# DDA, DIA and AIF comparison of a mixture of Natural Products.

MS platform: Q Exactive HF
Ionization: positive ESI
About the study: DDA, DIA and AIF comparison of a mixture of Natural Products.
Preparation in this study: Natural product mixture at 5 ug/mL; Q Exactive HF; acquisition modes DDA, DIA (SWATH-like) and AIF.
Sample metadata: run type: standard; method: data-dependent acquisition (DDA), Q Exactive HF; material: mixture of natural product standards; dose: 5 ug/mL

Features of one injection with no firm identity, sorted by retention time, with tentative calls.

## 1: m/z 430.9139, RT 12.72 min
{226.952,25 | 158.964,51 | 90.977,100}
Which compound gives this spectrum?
Probably not a sample metabolite as such: salt cluster ion, C6H6O12Na7+. Confidence 0.84.

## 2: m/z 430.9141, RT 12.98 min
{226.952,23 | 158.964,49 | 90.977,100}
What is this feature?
Probably not a sample metabolite as such: salt cluster ion, C6H6O12Na7+. Confidence 0.84.

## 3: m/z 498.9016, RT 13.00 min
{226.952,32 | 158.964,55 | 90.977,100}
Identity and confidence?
Probably not a sample metabolite as such: salt cluster ion, C7H3O10F6Na6+. Confidence 0.96.

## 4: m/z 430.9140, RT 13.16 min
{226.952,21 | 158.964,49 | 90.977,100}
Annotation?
Probably not a sample metabolite as such: salt cluster ion, C6H6O12Na7+. Confidence 0.84.

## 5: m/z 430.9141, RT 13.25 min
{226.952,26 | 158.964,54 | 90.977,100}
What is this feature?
Probably not a sample metabolite as such: salt cluster ion, C6H6O12Na7+. Confidence 0.84.

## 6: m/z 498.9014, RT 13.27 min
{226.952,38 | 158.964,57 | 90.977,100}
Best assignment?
Probably not a sample metabolite as such: salt cluster ion, C7H3O10F6Na6+. Confidence 0.96.

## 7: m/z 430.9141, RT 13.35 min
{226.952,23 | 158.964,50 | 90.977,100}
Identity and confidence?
Probably not a sample metabolite as such: salt cluster ion, C6H6O12Na7+. Confidence 0.84.

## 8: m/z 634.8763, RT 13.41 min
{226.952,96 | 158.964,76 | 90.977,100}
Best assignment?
Likely inorganic or metal-containing ion. Confidence 0.80.

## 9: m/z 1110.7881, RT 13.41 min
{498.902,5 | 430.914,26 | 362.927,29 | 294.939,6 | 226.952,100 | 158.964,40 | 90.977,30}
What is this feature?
Probably not a sample metabolite as such: salt cluster ion, C16H12O28F6Na15+. Confidence 0.89.

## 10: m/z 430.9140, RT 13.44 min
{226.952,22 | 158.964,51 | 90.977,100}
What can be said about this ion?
Probably not a sample metabolite as such: salt cluster ion, C6H6O12Na7+. Confidence 0.84.

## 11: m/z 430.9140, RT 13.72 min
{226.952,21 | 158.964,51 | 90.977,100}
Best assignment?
Probably not a sample metabolite as such: salt cluster ion, C6H6O12Na7+. Confidence 0.84.

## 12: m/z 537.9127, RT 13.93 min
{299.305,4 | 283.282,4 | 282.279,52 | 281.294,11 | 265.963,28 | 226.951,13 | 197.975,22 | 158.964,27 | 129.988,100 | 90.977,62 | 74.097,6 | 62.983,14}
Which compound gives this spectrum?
Likely inorganic or metal-containing ion. Confidence 0.80.

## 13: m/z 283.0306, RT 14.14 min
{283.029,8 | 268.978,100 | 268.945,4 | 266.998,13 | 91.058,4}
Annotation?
Likely inorganic or metal-containing ion. Confidence 0.80.

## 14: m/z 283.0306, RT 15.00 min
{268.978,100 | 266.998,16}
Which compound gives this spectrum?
Likely inorganic or metal-containing ion. Confidence 0.80.

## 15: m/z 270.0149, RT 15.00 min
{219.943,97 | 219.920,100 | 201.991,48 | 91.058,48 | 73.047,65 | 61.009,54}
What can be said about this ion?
Likely siloxane background ion. This scan alone may not settle the call. Confidence 0.85.

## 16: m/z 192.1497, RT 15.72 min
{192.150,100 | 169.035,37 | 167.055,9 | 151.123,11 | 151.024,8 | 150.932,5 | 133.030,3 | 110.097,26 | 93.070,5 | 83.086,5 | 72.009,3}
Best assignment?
Best ion formula, uncertain: C11H18N3+.
